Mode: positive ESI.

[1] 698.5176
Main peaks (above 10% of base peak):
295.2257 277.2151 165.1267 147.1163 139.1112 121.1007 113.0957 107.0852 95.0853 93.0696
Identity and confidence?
Ion formula probably C39H72NO9+. Confidence 0.63. RT 22.1 min.

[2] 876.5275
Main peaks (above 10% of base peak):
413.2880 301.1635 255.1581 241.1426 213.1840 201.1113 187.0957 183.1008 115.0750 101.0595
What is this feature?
Low-mass fragments fit 115.0750 C6H11O2+, 101.0595 C5H9O2+. Formula: undetermined. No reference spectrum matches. RT 22.4 min.

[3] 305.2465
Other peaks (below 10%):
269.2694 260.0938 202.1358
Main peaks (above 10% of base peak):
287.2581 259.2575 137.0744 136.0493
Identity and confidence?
Ion formula probably C20H33O2+. A better scan would help confirm this. Some main peaks are unassigned, so the spectrum may be mixed. RT 22.5 min.

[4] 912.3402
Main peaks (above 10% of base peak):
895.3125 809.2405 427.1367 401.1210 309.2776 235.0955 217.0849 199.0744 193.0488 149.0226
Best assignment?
Mass differences fit NH3 to 895.3125. Ion C49H54NO16+, likely [M+NH4]+ of C49H50O16; structure open. Confidence 0.84. RT 22.6 min.

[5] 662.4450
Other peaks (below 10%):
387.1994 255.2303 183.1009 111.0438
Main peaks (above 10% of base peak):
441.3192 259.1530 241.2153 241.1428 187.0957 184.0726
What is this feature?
Low-mass fragments fit 111.0438 C6H7O2+. Formula: undetermined. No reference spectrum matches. RT 22.6 min.

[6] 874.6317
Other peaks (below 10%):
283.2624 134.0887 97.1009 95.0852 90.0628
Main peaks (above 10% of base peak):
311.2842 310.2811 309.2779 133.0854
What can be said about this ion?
Ion formula probably C44H90NO15+. What was isolated is the M+2 isotope of that ion. RT 23.4 min.

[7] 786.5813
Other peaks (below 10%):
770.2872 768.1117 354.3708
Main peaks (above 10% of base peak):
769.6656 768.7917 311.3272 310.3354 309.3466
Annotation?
Ion formula probably C40H82NO13+. What was isolated is the M+2 isotope of that ion. RT 23.9 min.

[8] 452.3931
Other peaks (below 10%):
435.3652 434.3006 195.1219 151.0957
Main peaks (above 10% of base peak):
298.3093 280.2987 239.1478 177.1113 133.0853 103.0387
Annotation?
Tentatively CCCCCCCCCCCCCCOCCOCCOCCOCCOCCO or a related isomer (C24H50O6, [M+NH4]+). Likely class: Organooxygen compounds. Confidence 0.70. RT 23.9 min.
Possible structures for C24H50O6 [M+NH4]+ (probability): CCCCCCCCCCCCCCOCCOCCOCCOCCOCCO: 0.70 | none of these: 0.30

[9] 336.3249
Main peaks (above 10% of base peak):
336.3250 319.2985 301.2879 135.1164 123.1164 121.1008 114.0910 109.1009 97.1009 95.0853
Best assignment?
Mass differences fit NH3 to 319.2985, H2O + NH3 to 301.2879. Fragment formulas: 319.2985 C22H39O+, 301.2879 C22H37+, 109.1009 C8H13+, 95.0853 C7H11+. A weak lead: FA 22:2 amide, C22H41NO, [M+H]+. Confidence 0.81. RT 24.0 min.

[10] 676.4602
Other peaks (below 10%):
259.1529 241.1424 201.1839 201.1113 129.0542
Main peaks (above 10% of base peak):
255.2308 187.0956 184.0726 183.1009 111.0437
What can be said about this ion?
Low-mass fragments fit 129.0542 C6H9O3+, 111.0437 C6H7O2+. Formula: undetermined. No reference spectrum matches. RT 24.0 min.

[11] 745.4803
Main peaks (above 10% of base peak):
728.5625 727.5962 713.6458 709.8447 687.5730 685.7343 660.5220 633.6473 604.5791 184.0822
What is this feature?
Ion formula probably C38H69N2O12+. This ion alone may not settle the call. RT 24.3 min.

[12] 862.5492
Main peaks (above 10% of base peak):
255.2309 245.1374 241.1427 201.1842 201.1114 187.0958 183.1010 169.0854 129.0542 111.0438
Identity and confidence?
Low-mass fragments fit 129.0542 C6H9O3+, 111.0438 C6H7O2+. Formula: undetermined. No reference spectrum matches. RT 24.4 min.

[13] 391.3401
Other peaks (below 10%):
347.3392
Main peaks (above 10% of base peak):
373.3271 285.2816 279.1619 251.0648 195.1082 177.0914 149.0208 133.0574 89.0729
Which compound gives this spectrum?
The ion is C22H47O5+. A better scan would help confirm this. Some main peaks are unassigned, so the spectrum may be mixed. RT 24.4 min.

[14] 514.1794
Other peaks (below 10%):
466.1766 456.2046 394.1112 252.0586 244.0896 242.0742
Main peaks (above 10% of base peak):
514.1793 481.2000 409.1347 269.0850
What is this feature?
Mass differences fit CH4S to 466.1766. Formula candidates: C29H28N3O4S+ (score 0.08, explains 100%). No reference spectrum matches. RT 24.5 min.

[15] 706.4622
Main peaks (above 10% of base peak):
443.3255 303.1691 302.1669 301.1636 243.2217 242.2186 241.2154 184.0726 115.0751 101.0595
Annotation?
Main product ions: 443.3255 C25H48O4P+, 301.1636 C15H25O6+, 241.2154 C15H29O2+, 184.0726 C5H15NO4P+, 115.0751 C6H11O2+, 101.0595 C5H9O2+. Ion formula probably C36H69NO10P+. Likely class: Glycerophospholipids. Confidence 0.59. RT 24.6 min.

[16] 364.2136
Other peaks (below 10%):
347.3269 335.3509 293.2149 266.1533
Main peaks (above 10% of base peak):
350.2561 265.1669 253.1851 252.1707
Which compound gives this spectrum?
Formula candidates: C17H34NO5S+ (score 0.62, explains 70%). The first would be C17H33NO5S as [M+H]+. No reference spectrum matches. RT 24.6 min.

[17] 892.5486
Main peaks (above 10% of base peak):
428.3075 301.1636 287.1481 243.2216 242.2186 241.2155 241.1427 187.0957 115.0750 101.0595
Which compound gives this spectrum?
Low-mass fragments fit 115.0750 C6H11O2+, 101.0595 C5H9O2+. Formula: undetermined. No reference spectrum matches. RT 24.8 min.

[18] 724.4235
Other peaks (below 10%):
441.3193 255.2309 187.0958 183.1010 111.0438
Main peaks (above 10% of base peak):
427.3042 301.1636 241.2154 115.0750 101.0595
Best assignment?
Low-mass fragments fit 115.0750 C6H11O2+, 111.0438 C6H7O2+, 101.0595 C5H9O2+. Formula candidates: C38H62NO12+ (score 0.60, explains 100%). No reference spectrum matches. RT 24.8 min.

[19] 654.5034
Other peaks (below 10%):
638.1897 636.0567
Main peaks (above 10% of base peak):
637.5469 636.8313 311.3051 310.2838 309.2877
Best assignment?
Likely inorganic or metal-containing ion. Confidence 0.80. RT 24.9 min.

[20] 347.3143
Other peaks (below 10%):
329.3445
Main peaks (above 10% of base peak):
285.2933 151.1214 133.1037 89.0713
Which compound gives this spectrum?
The ion is C20H43O4+. A better scan would help confirm this. Some main peaks are unassigned, so the spectrum may be mixed. RT 25.0 min.

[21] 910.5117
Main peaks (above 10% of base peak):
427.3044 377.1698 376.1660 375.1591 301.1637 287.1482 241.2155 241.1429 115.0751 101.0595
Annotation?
Low-mass fragments fit 115.0751 C6H11O2+, 101.0595 C5H9O2+. Formula: undetermined. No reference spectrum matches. RT 25.1 min.

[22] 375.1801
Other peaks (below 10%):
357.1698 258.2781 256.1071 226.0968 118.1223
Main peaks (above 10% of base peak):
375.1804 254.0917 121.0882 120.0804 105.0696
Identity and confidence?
Ion C22H23N4O2+, likely [M+H]+ of C22H22N4O2; structure open. Confidence 0.93. RT 25.1 min.
Possible structures for C22H22N4O2 [M+H]+ (probability): 4,6-bis[(2,4-dimethylphenyl)diazenyl]benzene-1,3-diol, Cc1ccc(N=Nc2cc(N=Nc3ccc(C)cc3C)c(O)cc2O)c(C)c1: 0.10 | Cc1ccc(NN=c2ccc(=O)c(=NNc3ccc(C)cc3C)c2=O)c(C)c1: 0.10 | none of these: 0.80

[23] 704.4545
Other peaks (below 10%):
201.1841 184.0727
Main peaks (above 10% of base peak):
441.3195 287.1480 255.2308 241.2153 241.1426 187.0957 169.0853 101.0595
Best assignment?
Ion formula probably C36H66NO12+. Confidence 0.51. RT 25.3 min.

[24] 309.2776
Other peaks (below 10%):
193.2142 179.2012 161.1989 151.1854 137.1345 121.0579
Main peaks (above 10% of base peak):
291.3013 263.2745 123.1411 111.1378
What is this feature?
Ion formula probably C20H37O2+. Some main peaks are unassigned, so the spectrum may be mixed. RT 25.4 min.

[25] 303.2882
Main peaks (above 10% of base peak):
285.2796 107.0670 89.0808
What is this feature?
Ion formula probably C18H39O3+. A better scan would help confirm this. Some main peaks are unassigned, so the spectrum may be mixed. RT 25.6 min.

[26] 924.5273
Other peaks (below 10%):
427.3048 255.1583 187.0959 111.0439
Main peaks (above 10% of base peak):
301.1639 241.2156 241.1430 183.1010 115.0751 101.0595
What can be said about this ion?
Peaks explained: 241.2156 C15H29O2+, 115.0751 C6H11O2+. Ion formula probably C48H78NO16+. Confidence 0.57. RT 25.8 min.

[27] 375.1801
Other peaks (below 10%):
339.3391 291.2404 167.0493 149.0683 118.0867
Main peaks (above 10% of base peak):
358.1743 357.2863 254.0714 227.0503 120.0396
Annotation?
The ion is C22H23N4O2+. A better scan would help confirm this. RT 26.1 min.

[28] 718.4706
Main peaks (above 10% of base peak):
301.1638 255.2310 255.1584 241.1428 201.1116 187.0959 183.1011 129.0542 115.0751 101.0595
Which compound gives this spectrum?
Ion C37H68NO12+, likely [M+NH4]+ of C37H64O12; structure open. Confidence 0.73. RT 26.2 min.

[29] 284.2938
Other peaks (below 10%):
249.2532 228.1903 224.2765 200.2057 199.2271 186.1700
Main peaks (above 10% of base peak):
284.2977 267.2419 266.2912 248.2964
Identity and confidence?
Ion formula probably C18H38NO+. Some main peaks are unassigned, so the spectrum may be mixed. RT 26.3 min.

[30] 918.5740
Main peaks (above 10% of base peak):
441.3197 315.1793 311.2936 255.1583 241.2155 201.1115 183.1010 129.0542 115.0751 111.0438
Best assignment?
Assigned ions: 255.1583 C14H23O4+, 241.2155 C15H29O2+, 201.1115 C10H17O4+, 115.0751 C6H11O2+. Ion formula probably C47H84NO16+. Confidence 0.51. RT 26.4 min.

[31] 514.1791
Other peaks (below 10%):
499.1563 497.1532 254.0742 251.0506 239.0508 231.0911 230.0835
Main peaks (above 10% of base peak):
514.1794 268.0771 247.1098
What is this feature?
Mass differences fit NH3 to 497.1532. Formula candidates: C25H28N3O9+ (score 0.41, explains 97%). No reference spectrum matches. RT 26.6 min.

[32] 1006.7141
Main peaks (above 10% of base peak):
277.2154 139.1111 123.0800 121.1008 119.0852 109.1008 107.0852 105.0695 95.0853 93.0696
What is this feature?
Low-mass fragments fit 123.0800 C8H11O+, 121.1008 C9H13+, 119.0852 C9H11+, 95.0853 C7H11+, 93.0696 C7H9+. Formula: undetermined. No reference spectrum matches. RT 26.9 min.

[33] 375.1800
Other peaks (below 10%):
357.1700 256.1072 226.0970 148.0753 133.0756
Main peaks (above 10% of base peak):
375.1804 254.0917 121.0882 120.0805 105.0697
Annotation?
Mass differences fit H2O to 357.1700. Ion C22H23N4O2+, likely [M+H]+ of C22H22N4O2; structure open. Confidence 0.93. RT 27.2 min.
Possible structures for C22H22N4O2 [M+H]+ (probability): 4,6-bis[(2,4-dimethylphenyl)diazenyl]benzene-1,3-diol, Cc1ccc(N=Nc2cc(N=Nc3ccc(C)cc3C)c(O)cc2O)c(C)c1: 0.10 | Cc1ccc(NN=c2ccc(=O)c(=NNc3ccc(C)cc3C)c2=O)c(C)c1: 0.10 | none of these: 0.80

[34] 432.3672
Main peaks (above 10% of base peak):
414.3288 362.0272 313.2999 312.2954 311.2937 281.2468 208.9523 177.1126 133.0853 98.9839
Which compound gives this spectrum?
Formula: undetermined. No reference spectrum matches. RT 27.4 min.

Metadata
Organism or sample type: Homo sapiens
Acquired on: LTQ Orbitrap Velos
Run details: method: lipidomics LC-MS/MS, HSST3 column, positive mode; material: primary lung fibroblasts; time: 0 h; treatment: icMERS-CoV infection
Dataset: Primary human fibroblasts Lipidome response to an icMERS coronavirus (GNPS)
